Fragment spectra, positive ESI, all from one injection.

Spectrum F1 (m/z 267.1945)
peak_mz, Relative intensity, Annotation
267.195, 1.00, C16H27O3+ (precursor)
249.185, 0.86, C16H25O2+ (loss of H2O)
99.080, 0.70, C6H11O+ (loss of C10H16O2)
250.192, 0.45, 
151.116, 0.23, 
237.178, 0.22, 
207.144, 0.22, 
193.102, 0.21, 
109.103, 0.21, 
165.127, 0.20, C11H17O+ (loss of C5H10O2)
109.064, 0.19, C7H9O+ (loss of C9H18O2)
123.084, 0.18, 
227.185, 0.17, 
231.166, 0.16, 
193.156, 0.15, 
203.177, 0.15, C15H23+ (loss of CH2O2 + H2O)
120.084, 0.15, 
91.051, 0.13, 
185.114, 0.13, 
248.208, 0.13, 
165.161, 0.11, 
249.149, 0.11, 
133.101, 0.10, C10H13+ (loss of C6H14O3)
265.203, 0.10, 
209.118, 0.10, C12H17O3+ (loss of C4H10)
240.070, 0.08, 
Call: Likely formula C16H26O3 ([M+H]+, ion C16H27O3+). Eluted at 333 s.
Possible structures for C16H26O3 [M+H]+ (probability): CCCC(C)C(=O)OCC(=O)C1(C)CC=CC1(C)C 10%; not listed 90%

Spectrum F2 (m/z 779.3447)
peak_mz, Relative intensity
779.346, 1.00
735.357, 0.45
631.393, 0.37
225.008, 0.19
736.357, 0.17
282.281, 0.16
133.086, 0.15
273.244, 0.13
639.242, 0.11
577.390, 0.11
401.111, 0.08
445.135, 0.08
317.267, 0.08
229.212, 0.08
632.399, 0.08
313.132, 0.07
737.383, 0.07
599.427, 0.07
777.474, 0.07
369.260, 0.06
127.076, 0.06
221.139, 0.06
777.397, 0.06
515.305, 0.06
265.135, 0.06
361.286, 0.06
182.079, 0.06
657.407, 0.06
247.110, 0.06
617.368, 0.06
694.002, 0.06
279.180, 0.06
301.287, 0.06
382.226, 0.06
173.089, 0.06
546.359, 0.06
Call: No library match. Formula: undetermined. Mass differences fit CO2 to 735.357. Small ions: 127.076 C7H11O2+. Eluted at 333 s.

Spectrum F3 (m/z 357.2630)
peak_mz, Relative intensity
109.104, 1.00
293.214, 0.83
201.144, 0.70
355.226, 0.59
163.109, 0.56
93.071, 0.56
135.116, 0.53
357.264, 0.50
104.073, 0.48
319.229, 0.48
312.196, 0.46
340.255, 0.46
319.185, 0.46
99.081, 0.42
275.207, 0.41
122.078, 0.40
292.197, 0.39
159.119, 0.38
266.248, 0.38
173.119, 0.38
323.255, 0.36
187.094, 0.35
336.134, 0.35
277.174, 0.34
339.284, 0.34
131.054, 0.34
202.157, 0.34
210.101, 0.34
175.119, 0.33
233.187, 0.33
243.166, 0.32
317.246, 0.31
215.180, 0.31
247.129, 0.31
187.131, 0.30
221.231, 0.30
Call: Tentative composition C20H37O5+. This scan alone may not settle the call. Much of the strong signal is not assigned to this ion. Eluted at 333 s.

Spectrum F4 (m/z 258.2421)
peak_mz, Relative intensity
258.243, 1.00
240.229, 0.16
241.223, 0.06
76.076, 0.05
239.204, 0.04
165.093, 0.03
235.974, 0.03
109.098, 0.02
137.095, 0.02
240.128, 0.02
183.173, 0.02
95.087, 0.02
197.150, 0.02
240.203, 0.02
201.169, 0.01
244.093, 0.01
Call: Composition C15H32NO2+; not identified further. This scan alone may not settle the call. Eluted at 334 s.

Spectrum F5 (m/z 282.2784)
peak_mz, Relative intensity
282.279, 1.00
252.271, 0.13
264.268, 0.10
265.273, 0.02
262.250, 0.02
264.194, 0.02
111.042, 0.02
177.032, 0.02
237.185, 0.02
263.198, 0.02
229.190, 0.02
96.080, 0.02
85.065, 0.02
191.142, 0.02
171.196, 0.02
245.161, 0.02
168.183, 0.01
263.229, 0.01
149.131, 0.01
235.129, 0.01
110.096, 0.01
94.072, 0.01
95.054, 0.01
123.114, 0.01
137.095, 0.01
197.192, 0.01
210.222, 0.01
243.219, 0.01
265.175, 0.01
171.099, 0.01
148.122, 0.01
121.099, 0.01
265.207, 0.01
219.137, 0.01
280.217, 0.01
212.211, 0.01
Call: Composition C18H36NO+; not identified further. Eluted at 334 s.

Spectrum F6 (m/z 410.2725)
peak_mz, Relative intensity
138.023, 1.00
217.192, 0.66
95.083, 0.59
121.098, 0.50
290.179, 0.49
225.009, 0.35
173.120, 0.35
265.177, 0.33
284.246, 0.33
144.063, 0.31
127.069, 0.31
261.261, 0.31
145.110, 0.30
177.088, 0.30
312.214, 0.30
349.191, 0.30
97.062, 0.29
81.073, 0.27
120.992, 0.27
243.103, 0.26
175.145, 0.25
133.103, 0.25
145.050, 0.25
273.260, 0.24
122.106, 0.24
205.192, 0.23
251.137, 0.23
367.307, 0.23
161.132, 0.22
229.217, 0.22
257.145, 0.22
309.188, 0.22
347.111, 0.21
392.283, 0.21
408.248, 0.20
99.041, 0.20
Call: Tentative composition C23H40NO3S+. This scan alone may not settle the call. Eluted at 334 s.

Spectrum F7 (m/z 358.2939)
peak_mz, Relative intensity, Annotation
358.294, 1.00, C20H40NO4+ (precursor)
104.069, 0.33, C4H10NO2+
340.282, 0.06, C20H38NO3+ (loss of H2O)
122.081, 0.05, C4H12NO3+
163.076, 0.02, 
86.059, 0.02, C4H8NO+
129.083, 0.01, 
158.123, 0.01, 
227.200, 0.01, 
167.104, 0.01, 
105.073, 0.01, 
201.145, 0.01, 
315.198, 0.01, 
342.293, 0.01, 
231.154, 0.01, 
165.096, 0.01, 
97.099, 0.01, 
321.218, 0.01, 
123.048, 0.01, 
155.099, 0.01, 
323.221, 0.01, 
340.224, 0.01, 
339.288, 0.01, 
341.105, 0.01, 
341.237, 0.01, 
339.227, 0.01, 
275.163, 0.01, 
292.150, 0.01, 
323.260, 0.01, 
143.084, 0.01, 
281.155, 0.01, 
186.163, 0.01, 
351.233, 0.01, 
176.151, 0.01, 
179.100, 0.01, 
149.126, 0.01, 
Call: Composition C20H40NO4+; not identified further. This scan alone may not settle the call. Eluted at 335 s.

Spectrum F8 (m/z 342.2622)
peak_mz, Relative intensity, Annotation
106.050, 1.00, C3H8NO3+
342.264, 0.65, C19H36NO4+ (precursor)
163.073, 0.25, 
88.042, 0.17, 
237.220, 0.10, C16H29O+ (loss of C3H7NO3)
240.227, 0.10, 
183.132, 0.09, 
135.111, 0.08, 
324.269, 0.08, 
164.072, 0.08, 
265.061, 0.07, 
312.061, 0.07, 
221.030, 0.07, 
226.174, 0.07, 
251.199, 0.07, C16H27O2+ (loss of C3H9NO2)
151.152, 0.07, 
181.133, 0.07, 
219.219, 0.07, 
123.079, 0.06, C8H11O+
109.100, 0.06, C8H13+
125.099, 0.06, 
340.342, 0.06, 
153.093, 0.06, 
228.128, 0.06, 
97.099, 0.05, 
323.269, 0.05, 
105.032, 0.05, C7H5O+
209.110, 0.05, 
91.056, 0.05, 
295.230, 0.05, 
325.162, 0.05, 
325.269, 0.05, 
324.208, 0.05, 
277.210, 0.05, 
340.221, 0.05, 
195.161, 0.04, 
Call: Tentative composition C19H36NO4+. Eluted at 335 s.

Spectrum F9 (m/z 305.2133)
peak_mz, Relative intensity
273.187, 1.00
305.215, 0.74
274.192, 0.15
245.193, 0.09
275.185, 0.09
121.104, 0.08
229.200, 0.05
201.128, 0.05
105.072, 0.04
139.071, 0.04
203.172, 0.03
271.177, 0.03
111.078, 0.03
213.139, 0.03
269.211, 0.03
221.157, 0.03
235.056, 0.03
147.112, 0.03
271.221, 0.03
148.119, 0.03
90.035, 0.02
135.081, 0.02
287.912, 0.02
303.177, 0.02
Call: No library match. Formula candidates: C16H33O3S+ (41% of fragment height). Mass differences fit CH4O to 273.187. Eluted at 336 s.

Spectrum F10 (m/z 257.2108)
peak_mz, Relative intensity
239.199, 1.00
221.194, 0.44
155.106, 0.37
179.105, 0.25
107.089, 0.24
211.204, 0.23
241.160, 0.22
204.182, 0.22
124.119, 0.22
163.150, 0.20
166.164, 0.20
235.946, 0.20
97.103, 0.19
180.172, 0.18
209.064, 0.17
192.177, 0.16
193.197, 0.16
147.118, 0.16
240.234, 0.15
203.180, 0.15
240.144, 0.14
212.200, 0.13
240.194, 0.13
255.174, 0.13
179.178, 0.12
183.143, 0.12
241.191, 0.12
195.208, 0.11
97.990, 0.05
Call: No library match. Formula: undetermined. Mass differences fit H2O to 239.199, CH2O2 to 211.204, 3 H2O to 203.180. Eluted at 337 s.

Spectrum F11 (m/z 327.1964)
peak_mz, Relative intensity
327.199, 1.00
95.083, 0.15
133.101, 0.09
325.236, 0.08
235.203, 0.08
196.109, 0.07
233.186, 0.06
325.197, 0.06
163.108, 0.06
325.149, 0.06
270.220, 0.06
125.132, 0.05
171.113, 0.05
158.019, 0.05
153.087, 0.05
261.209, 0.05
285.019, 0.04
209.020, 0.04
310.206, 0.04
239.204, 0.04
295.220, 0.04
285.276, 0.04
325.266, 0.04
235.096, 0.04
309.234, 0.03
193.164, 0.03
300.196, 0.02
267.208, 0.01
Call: Tentative composition C18H31O3S+. This scan alone may not settle the call. Eluted at 337 s.

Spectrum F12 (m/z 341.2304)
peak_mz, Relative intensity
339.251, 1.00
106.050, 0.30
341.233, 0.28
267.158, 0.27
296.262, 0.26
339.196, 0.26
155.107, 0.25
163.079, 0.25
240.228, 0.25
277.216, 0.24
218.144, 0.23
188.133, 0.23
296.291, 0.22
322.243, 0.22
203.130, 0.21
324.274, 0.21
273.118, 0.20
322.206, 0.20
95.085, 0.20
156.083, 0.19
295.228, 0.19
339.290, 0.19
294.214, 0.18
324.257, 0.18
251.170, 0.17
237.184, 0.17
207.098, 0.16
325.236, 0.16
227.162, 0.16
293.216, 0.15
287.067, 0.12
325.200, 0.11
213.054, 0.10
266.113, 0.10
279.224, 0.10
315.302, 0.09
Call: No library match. Formula: undetermined. Mass differences fit CH2O2 + H2O to 277.216. Small ions: 155.107 C9H15O2+, 106.050 C3H8NO3+, 95.085 C7H11+. Eluted at 337 s.

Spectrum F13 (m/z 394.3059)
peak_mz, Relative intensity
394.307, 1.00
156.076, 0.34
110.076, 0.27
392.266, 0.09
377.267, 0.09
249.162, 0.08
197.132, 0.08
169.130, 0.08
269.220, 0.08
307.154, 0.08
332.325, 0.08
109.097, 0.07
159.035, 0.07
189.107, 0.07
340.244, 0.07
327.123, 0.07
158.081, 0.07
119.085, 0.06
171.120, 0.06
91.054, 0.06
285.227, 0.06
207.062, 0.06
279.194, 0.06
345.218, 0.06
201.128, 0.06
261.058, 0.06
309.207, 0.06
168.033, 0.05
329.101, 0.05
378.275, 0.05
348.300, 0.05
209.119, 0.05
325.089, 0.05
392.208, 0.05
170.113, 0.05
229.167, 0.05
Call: Tentative composition C22H40N3O3+. Eluted at 337 s.

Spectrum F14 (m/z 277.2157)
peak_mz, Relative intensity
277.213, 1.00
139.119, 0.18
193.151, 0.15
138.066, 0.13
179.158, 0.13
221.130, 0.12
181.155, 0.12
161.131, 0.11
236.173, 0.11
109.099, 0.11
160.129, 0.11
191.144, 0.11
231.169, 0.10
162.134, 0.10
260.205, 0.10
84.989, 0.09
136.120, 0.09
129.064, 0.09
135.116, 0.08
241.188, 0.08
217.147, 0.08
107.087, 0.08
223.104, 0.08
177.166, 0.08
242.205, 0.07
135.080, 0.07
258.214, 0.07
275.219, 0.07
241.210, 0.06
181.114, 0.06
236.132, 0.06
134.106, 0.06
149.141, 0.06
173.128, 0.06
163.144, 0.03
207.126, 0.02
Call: Tentative composition C18H29O2+. Eluted at 338 s.

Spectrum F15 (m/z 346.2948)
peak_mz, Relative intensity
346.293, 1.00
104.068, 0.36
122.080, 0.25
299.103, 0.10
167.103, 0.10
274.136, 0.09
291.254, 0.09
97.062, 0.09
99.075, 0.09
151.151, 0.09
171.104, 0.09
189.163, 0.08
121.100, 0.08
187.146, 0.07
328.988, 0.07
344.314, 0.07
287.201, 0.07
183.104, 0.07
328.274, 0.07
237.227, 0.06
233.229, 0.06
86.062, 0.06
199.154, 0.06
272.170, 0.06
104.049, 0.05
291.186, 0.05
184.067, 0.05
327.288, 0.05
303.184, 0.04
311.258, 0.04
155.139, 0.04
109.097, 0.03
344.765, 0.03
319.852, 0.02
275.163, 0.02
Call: Composition C19H40NO4+; not identified further. This scan alone may not settle the call. Eluted at 338 s.

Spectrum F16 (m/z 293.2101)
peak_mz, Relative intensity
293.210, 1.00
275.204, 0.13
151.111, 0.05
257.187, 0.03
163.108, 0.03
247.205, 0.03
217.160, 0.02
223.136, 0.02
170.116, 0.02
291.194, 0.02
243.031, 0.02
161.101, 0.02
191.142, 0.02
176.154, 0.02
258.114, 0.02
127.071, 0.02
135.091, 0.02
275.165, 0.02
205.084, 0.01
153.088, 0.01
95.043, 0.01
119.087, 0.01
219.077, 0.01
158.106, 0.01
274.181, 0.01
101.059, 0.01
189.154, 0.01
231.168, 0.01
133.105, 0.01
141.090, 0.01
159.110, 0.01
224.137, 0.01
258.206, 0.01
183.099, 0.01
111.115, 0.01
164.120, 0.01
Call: Likely formula C18H28O3 ([M+H]+, ion C18H29O3+). Eluted at 339 s.

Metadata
Organism: Homo sapiens
Acquired on: maXis
Preparation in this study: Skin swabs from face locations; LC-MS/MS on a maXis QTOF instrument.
Run details: material: facial skin swab; treatment: Colgate facial cleanser; time: day 1, 8 hours after first use
Study: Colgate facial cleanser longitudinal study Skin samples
